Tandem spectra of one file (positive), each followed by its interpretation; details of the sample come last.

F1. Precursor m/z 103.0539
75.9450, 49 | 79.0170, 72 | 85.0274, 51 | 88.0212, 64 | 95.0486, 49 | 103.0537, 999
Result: Tentative composition C8H7+. This scan alone may not settle the call. Eluted at 0.9 min.

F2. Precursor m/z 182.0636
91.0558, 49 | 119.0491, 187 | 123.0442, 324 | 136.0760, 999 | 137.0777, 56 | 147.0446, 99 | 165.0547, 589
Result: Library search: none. Formula: undetermined. Small ions: 136.0760 C8H10NO+. Possible markers: 136.0760 (tyrosine immonium). Eluted at 0.5 min.

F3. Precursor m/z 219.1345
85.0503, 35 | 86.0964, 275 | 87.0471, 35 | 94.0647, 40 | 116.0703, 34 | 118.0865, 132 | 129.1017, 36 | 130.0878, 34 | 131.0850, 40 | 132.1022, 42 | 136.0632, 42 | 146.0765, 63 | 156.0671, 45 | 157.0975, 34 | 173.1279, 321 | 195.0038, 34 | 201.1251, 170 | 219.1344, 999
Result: Likely formula C9H18N2O4 ([M+H]+, ion C9H19N2O4+). Likely class: Carboxylic acids and derivatives. Eluted at 0.5 min.
Fragment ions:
m/z 219.1344 precursor
m/z 173.1279 C8H17N2O2+
m/z 157.0975 C7H13N2O2+
m/z 136.0632 C7H8N2O+•
m/z 132.1022 C6H14NO2+
m/z 129.1017 C6H13N2O+
m/z 118.0865 C5H12NO2+
m/z 116.0703 C5H10NO2+
m/z 94.0647 C6H8N+
m/z 86.0964 C5H12N+
Structure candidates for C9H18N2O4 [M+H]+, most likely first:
Serylleucine, CC(C)CC(NC(=O)C(N)CO)C(=O)O, p=0.15
other, p=0.85

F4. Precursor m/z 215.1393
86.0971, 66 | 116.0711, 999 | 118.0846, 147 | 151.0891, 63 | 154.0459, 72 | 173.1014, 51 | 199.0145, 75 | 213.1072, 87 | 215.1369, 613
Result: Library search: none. Candidate ion formulas, none certain: C10H19N2O3+, score 0.29. Small ions: 116.0711 C5H10NO2+, 86.0971 C5H12N+. Eluted at 1.0 min.

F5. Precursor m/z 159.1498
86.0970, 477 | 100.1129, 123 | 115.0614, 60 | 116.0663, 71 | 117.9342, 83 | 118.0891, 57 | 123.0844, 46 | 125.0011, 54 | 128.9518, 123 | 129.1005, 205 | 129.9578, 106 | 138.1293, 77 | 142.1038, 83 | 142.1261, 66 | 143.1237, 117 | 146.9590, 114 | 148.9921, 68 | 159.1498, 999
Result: Tentative composition C8H19N2O+. Eluted at 0.6 min.

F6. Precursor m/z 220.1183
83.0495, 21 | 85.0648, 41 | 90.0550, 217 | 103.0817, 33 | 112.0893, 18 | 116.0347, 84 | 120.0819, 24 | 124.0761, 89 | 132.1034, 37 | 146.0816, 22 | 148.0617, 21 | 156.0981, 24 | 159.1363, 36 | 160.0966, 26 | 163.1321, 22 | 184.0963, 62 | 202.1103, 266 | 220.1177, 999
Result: Ion formula C9H18NO5+; adduct and structure open. Likely class: Organooxygen compounds. This scan alone may not settle the call. Eluted at 1.5 min.
Fragment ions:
m/z 220.1177 precursor
m/z 184.0963 C9H14NO3+
m/z 160.0966 C7H14NO3+
m/z 146.0816 C6H12NO3+
m/z 124.0761 C7H10NO+
m/z 116.0347 C4H6NO3+
m/z 90.0550 C3H8NO2+
m/z 85.0648 C5H9O+
m/z 83.0495 C5H7O+

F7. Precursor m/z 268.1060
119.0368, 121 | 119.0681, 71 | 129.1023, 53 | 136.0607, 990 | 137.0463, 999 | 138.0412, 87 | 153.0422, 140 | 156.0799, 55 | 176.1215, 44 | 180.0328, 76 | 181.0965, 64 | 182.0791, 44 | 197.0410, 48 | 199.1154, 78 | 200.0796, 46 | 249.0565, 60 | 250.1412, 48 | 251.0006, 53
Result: [M+H]+ of C10H13N5O4, probably Adenosine, Nc1ncnc2c1ncn2C1OC(CO)C(O)C1O. Likely class: Purine nucleosides. Eluted at 0.7 min.
Fragment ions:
m/z 181.0965 C9H13N2O2+
m/z 153.0422 C7H7NO3+•
m/z 137.0463 C5H5N4O+
m/z 119.0368 C7H5NO+•
Structure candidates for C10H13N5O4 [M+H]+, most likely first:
Adenosine, Nc1ncnc2c1ncn2C1OC(CO)C(O)C1O, p=0.77
other, p=0.23

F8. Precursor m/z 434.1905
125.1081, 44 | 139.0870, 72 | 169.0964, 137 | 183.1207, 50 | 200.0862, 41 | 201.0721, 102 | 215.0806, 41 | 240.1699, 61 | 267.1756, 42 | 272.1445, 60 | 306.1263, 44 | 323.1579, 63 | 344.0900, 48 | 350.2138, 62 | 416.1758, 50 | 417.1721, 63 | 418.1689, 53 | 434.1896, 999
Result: [M+H]+ of C25H27N3O2S; best candidate, uncertain: Brexpiprazole, O=c1ccc2ccc(OCCCCN3CCN(c4cccc5sccc45)CC3)cc2[nH]1. This scan alone may not settle the call. Eluted at 1.1 min.
Fragment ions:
m/z 434.1896 precursor
m/z 418.1689 C25H26N2O2S+•
m/z 416.1758 C25H26N3OS+
m/z 323.1579 C20H23N2S+
m/z 215.0806 C12H11N2O2+
m/z 201.0721 C13H13S+
m/z 183.1207 C11H19S+
m/z 169.0964 C8H13N2O2+
m/z 139.0870 C7H11N2O+
m/z 125.1081 C7H13N2+
Structure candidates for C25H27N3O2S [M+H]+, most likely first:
Brexpiprazole, O=c1ccc2ccc(OCCCCN3CCN(c4cccc5sccc45)CC3)cc2[nH]1, p=0.68
other, p=0.32

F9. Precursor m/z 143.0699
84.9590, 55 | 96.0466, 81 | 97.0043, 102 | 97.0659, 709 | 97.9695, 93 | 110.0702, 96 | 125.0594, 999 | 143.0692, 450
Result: Tentative composition C7H11O3+. This scan alone may not settle the call. Eluted at 0.6 min.
Fragment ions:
m/z 143.0692 precursor
m/z 125.0594 C7H9O2+

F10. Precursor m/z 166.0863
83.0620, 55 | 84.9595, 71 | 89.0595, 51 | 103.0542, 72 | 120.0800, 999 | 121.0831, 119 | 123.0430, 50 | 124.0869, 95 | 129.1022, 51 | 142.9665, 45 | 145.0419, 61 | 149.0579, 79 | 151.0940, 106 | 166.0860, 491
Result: [M+H]+ of C9H11NO2, probably Phenylalanine, NC(Cc1ccccc1)C(=O)O. Likely class: Carboxylic acids and derivatives. This scan alone may not settle the call. Eluted at 0.8 min.
Fragment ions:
m/z 166.0860 precursor
m/z 123.0430 C7H7O2+
m/z 120.0800 C8H10N+ phenylalanine immonium
m/z 103.0542 C8H7+
Structure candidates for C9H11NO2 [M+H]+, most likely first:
Phenylalanine, NC(Cc1ccccc1)C(=O)O, p=0.81
other, p=0.19

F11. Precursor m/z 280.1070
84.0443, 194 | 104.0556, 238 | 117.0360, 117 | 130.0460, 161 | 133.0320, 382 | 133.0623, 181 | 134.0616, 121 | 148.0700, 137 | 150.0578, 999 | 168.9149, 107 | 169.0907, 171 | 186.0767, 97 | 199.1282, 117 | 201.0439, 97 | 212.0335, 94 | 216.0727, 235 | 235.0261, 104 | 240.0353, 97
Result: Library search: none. Formula: undetermined. Small ions: 84.0443 C4H6NO+. Possible markers: 84.0443 (glutamate or glutamine fragment). Eluted at 0.8 min.

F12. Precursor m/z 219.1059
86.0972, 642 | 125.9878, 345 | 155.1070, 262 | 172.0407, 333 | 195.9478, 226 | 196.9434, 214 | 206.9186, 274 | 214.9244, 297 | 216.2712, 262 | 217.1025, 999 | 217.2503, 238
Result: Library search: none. Formula: undetermined. Small ions: 155.1070 C9H15O2+. Eluted at 1.8 min.

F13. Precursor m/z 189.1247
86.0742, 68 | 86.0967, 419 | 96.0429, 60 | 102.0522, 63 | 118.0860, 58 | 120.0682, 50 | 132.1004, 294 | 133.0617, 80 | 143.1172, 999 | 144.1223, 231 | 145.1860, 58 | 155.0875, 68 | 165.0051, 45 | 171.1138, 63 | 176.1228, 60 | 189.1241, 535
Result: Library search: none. Formula: undetermined. Small ions: 118.0860 C5H12NO2+, 86.0967 C5H12N+. Possible markers: 86.0967 (leucine or isoleucine immonium). Eluted at 1.1 min.

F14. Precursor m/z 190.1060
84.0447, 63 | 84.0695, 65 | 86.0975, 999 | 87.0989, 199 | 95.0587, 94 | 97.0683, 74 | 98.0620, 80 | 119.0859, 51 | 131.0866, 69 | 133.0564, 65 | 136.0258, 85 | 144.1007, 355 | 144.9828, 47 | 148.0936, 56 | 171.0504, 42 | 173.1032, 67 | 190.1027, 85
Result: Ion formula C8H16NO4+; adduct and structure open. This scan alone may not settle the call. Eluted at 0.8 min.

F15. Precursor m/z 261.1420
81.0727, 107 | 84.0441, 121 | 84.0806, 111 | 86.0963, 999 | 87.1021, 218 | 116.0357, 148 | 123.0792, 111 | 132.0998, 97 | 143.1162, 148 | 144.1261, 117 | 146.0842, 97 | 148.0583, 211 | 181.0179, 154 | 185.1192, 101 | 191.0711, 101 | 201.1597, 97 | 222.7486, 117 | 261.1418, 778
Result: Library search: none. Candidate ion formulas, none certain: C15H21N2S+, score 0.13. Small ions: 86.0963 C5H12N+, 84.0806 C5H10N+. Possible markers: 86.0963 (leucine or isoleucine immonium). Eluted at 0.6 min.

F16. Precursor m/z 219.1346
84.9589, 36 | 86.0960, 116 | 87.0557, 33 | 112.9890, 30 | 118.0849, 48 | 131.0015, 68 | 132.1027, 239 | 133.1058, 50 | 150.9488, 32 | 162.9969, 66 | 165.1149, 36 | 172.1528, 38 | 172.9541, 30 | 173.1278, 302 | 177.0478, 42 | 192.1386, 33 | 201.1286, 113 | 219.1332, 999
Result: Ion formula C9H19N2O4+; adduct and structure open. This scan alone may not settle the call. Eluted at 1.0 min.

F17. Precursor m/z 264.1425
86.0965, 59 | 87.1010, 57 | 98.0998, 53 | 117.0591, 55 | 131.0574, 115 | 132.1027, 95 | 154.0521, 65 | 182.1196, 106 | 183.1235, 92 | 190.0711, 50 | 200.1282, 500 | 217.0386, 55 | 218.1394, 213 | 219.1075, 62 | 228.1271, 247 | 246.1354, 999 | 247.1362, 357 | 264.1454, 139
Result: Ion formula C11H22NO6+; adduct and structure open. This scan alone may not settle the call. Eluted at 0.6 min.

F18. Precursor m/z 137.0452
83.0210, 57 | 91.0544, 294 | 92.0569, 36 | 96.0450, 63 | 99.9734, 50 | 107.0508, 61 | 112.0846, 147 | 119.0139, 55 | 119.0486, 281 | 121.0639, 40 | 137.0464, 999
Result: Ion formula C5H5N4O+; adduct and structure open. This scan alone may not settle the call. Eluted at 0.5 min.

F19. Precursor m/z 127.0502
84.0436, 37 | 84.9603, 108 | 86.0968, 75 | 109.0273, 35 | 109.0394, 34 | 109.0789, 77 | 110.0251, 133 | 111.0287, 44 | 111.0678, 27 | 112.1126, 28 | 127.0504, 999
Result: Ion formula C5H7N2O2+; adduct and structure open. Eluted at 0.5 min.

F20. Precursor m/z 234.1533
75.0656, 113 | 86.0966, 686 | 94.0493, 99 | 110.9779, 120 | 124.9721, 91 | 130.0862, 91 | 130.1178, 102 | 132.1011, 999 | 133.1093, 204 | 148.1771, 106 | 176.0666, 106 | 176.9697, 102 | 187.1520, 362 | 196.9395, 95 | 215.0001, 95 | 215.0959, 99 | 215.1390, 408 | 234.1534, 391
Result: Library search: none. Formula: undetermined. Small ions: 130.0862 C6H12NO2+, 86.0966 C5H12N+. Possible markers: 86.0966 (leucine or isoleucine immonium). Eluted at 1.3 min.

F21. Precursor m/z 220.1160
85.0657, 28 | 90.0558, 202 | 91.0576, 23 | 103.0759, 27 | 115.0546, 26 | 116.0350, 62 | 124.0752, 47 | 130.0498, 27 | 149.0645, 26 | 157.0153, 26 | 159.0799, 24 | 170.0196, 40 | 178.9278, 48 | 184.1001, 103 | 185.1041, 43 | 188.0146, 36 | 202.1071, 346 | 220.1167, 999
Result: Tentative composition C12H15N2O2+. The selected precursor is its M+1 isotope peak. Eluted at 1.5 min.

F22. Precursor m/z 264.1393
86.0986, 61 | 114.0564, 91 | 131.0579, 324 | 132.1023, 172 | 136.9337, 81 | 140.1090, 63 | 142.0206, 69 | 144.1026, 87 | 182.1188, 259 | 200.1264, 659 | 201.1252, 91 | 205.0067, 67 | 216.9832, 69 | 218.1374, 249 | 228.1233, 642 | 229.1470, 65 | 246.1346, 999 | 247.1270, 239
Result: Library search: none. Formula: undetermined. Small ions: 144.1026 C7H14NO2+, 132.1023 C6H14NO2+. Eluted at 0.6 min.

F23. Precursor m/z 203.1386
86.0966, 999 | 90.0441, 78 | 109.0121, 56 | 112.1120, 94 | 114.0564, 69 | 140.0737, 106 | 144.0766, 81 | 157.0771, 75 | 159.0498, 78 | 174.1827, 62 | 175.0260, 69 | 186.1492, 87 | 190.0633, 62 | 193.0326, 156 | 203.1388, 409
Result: Likely formula C9H18N2O3 ([M+H]+, ion C9H19N2O3+). Likely class: Carboxylic acids and derivatives. Eluted at 0.6 min.
Fragment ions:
m/z 203.1388 precursor
m/z 112.1120 C7H14N+
m/z 86.0966 C5H12N+
Structure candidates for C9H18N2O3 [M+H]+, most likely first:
Leu-ala, CC(C)CC(N)C(=O)NC(C)C(=O)O, p=0.38
Ala-Ile, CCC(C)C(NC(=O)C(C)N)C(=O)O, p=0.05
other, p=0.57

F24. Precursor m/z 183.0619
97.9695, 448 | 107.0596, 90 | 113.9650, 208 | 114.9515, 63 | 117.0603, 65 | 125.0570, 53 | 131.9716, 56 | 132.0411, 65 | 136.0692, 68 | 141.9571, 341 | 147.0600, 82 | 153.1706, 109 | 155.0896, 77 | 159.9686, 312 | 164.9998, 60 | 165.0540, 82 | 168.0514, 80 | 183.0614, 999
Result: Reads as inorganic or metal-containing ion. This scan alone may not settle the call. Eluted at 0.6 min.

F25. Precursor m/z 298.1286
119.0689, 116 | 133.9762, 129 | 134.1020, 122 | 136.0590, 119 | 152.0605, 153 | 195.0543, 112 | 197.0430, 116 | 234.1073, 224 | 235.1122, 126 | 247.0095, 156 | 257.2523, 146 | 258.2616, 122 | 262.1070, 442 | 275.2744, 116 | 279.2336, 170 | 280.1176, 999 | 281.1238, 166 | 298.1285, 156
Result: Tentative composition C14H20NO6+. Eluted at 1.2 min.

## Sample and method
Organism: Homo sapiens
Mass spectrometer: maXis impact HD
Material: stool (fecal swab)
Method: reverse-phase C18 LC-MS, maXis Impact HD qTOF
Extract: 90% ethanol-water
Data set: American Gut Phase 1 - Metabolomics
